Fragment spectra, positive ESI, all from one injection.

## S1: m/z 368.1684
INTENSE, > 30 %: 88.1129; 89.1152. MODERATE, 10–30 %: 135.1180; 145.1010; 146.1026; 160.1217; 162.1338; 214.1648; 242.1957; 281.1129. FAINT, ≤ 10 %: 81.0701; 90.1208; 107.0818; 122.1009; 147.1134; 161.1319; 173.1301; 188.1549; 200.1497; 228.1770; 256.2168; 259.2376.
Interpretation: By mass alone: 145.1010 C11H13+, 88.1129 C5H14N+. Formula: undetermined. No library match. Retention time: 10.5 min.

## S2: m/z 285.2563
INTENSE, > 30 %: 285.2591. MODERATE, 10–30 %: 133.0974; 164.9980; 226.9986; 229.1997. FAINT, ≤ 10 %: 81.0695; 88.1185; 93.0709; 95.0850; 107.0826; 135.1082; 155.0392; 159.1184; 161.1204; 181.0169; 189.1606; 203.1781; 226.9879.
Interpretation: By mass alone: 95.0850 C7H11+, 81.0695 C6H9+. Formula: undetermined. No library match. Retention time: 10.7 min.

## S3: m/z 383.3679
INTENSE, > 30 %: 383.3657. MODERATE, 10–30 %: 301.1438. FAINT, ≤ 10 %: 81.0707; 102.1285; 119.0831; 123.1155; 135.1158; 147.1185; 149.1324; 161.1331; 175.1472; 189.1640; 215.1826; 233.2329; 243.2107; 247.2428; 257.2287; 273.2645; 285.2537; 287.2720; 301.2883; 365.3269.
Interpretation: By mass alone: 161.1331 C12H17+, 149.1324 C11H17+, 102.1285 C6H16N+, 81.0707 C6H9+. Formula: undetermined. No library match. Retention time: 10.8 min.

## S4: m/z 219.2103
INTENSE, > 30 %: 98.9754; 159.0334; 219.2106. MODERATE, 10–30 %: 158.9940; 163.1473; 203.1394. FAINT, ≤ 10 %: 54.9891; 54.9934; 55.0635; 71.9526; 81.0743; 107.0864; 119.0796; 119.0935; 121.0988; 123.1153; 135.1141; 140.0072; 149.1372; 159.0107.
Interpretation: Tentative composition C16H27+. A better scan would help confirm this. Much of the strong signal is not assigned to this ion. Retention time: 10.9 min.

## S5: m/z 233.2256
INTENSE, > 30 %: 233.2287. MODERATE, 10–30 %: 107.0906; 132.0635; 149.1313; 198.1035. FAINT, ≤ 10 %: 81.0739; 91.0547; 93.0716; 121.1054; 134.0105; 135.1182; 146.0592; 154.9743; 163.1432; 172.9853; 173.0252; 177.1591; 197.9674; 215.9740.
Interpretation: By mass alone: 91.0547 C7H7+. Often a marker: 91.0547 (benzyl or tropylium); isomers are possible. Formula: undetermined. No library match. Retention time: 10.9 min.

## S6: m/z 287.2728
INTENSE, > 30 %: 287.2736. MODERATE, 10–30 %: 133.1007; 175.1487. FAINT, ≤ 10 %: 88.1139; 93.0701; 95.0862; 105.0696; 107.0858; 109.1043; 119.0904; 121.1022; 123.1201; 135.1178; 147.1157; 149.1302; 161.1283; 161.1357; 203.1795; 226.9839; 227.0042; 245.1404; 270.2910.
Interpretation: Tentative composition C21H35+. Retention time: 10.9 min.

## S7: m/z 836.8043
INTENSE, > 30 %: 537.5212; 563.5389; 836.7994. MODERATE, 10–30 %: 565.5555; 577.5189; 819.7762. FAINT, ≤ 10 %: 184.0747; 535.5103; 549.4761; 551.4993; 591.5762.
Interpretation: Losses from the precursor: NH3 to 819.7762. Formula: undetermined. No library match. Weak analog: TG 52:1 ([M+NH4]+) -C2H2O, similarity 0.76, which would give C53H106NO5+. Retention time: 10.9 min.

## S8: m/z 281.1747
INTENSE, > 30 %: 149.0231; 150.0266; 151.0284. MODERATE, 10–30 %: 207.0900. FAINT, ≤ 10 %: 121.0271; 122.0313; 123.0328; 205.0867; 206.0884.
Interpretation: Tentative composition C16H25O4+. This spectrum alone may not be enough to confirm it. Much of the strong signal is not assigned to this ion. Retention time: 11.4 min.

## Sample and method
Organism or sample type: Homo sapiens
Method: reversed-phase LC-MS positive mode QTOF
Neuropathy: present
Clinical group: pre-diabetic
Material: plasma
Title: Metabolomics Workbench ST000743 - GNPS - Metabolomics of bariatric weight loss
